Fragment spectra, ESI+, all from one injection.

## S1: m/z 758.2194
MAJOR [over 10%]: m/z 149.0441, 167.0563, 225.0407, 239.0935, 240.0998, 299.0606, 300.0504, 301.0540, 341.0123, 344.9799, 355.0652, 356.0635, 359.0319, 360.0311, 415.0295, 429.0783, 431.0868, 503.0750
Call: Reads as siloxane background ion. (p = 0.95). tR 0.2 min.

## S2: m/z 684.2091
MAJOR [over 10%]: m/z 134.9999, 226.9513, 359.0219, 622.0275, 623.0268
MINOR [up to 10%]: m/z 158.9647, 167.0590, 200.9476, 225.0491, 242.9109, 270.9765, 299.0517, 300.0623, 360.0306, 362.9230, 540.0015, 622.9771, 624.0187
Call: Reads as siloxane background ion. This scan alone may not settle the call. (p = 0.77). tR 0.2 min.

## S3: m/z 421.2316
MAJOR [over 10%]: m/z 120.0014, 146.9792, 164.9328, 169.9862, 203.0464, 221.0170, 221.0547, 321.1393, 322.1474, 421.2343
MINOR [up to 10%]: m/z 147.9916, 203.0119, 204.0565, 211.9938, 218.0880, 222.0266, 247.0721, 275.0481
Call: [M+Na]+ of C18H39O7P; best candidate, uncertain: Tri(butoxyethyl)phosphate, CCCCOCCOP(=O)(OCCOCCCC)OCCOCCCC. Class: Organic phosphoric acids and derivatives. (p = 0.58). tR 0.6 min.
Structure candidates for C18H39O7P [M+Na]+, most likely first: 0.66 Tri(butoxyethyl)phosphate, CCCCOCCOP(=O)(OCCOCCCC)OCCOCCCC; 0.34 other

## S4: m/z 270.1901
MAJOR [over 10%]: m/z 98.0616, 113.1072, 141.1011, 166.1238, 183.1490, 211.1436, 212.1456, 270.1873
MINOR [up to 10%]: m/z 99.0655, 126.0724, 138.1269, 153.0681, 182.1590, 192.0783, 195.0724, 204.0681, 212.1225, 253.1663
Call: [M+H]+ of C12H23N5O2; a weak lead is cyclo(L-Leu-Arg), CC(C)CC1NC(=O)C(CCCNC(=N)N)NC1=O or something close to it. Class: Carboxylic acids and derivatives. (p = 0.60). tR 0.8 min.
Structure candidates for C12H23N5O2 [M+H]+, most likely first: 0.60 cyclo(L-Leu-Arg), CC(C)CC1NC(=O)C(CCCNC(=N)N)NC1=O; 0.05 CCC(C)C1NC(=O)C(CCCNC(=N)N)NC1=O (in silico); 0.35 other

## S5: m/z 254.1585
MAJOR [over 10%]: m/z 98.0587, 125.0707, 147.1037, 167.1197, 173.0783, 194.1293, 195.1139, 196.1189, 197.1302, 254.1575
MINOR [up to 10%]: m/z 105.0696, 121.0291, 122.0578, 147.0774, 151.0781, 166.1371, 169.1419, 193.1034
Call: Tentative composition C11H20N5O2+. This scan alone may not settle the call. (p = 0.56). tR 1.0 min.
Structure candidates for C11H19N5O2 [M+H]+, most likely first: 0.35 Verpacamide A, NC(N)=NCCCC1NC(=O)C2CCCN2C1=O; 0.65 other

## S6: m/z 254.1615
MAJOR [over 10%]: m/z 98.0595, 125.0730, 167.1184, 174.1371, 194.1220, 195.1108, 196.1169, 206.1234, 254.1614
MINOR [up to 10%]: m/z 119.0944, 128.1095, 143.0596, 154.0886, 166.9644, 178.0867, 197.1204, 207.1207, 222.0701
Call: [M+H]+ of C11H19N5O2; a weak lead is Verpacamide A, NC(N)=NCCCC1NC(=O)C2CCCN2C1=O or something close to it. Class: Carboxylic acids and derivatives. This scan alone may not settle the call. (p = 0.58). tR 1.0 min.
Structure candidates for C11H19N5O2 [M+H]+, most likely first: 0.58 Verpacamide A, NC(N)=NCCCC1NC(=O)C2CCCN2C1=O; 0.42 other

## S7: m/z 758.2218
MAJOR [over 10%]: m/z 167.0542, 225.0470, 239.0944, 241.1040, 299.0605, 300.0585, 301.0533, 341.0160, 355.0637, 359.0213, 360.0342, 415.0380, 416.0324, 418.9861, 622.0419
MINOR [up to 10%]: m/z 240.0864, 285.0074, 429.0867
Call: Reads as siloxane background ion. (p = 0.95). tR 1.3 min.

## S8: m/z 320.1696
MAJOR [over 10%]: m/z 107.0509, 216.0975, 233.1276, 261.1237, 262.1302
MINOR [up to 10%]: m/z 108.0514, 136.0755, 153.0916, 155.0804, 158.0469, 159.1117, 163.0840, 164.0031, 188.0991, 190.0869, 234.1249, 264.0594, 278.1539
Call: Tentative composition C15H22N5O3+. (p = 0.59). tR 1.9 min.
Structure candidates for C15H21N5O3 [M+H]+, most likely first: 0.40 N=C(N)NCCCC1NC(=O)C(Cc2ccc(O)cc2)NC1=O; 0.60 other

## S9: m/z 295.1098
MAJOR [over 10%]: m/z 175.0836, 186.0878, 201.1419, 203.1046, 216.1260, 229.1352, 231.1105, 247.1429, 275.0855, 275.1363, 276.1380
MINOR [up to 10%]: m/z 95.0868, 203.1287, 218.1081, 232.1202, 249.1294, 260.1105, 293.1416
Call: Fragments with one fitting formula: 95.0868 C7H11+. tR 2.0 min.

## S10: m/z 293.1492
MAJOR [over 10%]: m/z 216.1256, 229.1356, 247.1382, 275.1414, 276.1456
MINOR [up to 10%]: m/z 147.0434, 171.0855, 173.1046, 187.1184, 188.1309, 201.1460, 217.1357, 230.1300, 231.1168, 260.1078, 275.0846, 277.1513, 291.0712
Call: Tentative composition C15H21N2O4+. This scan alone may not settle the call. tR 2.1 min.

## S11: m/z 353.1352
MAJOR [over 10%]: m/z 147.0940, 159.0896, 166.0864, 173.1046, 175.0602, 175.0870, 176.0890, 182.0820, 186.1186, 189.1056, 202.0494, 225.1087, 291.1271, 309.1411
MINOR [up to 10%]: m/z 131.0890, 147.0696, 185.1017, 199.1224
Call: C16H21N2O7+; most likely C16H20N2O7 as [M+H]+. No structure assigned. This scan alone may not settle the call. (p = 0.77). tR 2.7 min.
Structure candidates for C16H20N2O7 [M+H]+, most likely first: 0.33 Cc1cc2nc(C(=O)O)c(=O)n(CC(O)C(O)C(O)CO)c2cc1C; 0.67 other

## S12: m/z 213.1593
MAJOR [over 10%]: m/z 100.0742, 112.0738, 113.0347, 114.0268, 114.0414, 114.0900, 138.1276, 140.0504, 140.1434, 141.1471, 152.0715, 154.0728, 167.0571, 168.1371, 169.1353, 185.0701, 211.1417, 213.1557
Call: Tentative composition C11H21N2O2+. (p = 0.66). tR 2.9 min.
Structure candidates for C11H20N2O2 [M+H]+, most likely first: 0.38 Brivaracetam, CCCC1CC(=O)N(C(CC)C(N)=O)C1; 0.06 3-[(2S)-butan-2-yl]-6-propan-2-ylpiperazine-2,5-dione, CCC(C)C1NC(=O)C(C(C)C)NC1=O; 0.56 other

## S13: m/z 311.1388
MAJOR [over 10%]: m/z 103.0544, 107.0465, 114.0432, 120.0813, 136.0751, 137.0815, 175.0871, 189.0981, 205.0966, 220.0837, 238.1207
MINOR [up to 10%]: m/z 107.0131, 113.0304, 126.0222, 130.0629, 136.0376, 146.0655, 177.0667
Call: Tentative composition C18H19N2O3+. (p = 0.58). tR 3.1 min.
Structure candidates for C18H18N2O3 [M+H]+, most likely first: 0.34 cyclo(L-Tyr-Phe), O=C1NC(Cc2ccc(O)cc2)C(=O)NC1Cc1ccccc1; 0.66 other

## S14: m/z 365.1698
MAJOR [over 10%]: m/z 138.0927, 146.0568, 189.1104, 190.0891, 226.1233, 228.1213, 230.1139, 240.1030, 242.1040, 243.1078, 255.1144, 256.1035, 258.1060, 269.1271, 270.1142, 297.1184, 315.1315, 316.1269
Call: Candidate ion formulas, none certain: C18H25N2O6+ 0.18. Fragments with one fitting formula: 138.0927 C8H12NO+. tR 3.2 min.

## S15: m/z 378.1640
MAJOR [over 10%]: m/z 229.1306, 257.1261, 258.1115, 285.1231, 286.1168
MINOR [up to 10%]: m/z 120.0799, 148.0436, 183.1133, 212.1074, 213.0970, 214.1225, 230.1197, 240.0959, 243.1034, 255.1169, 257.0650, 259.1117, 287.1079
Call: Candidate ion formulas, none certain: C15H28N3O6S+ 0.08. tR 3.3 min.

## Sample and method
Source given for the study: animalia
Instrument: maXis
Preparation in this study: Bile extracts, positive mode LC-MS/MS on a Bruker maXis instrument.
Material: bile
Method: positive mode LC-MS/MS, maXis
Data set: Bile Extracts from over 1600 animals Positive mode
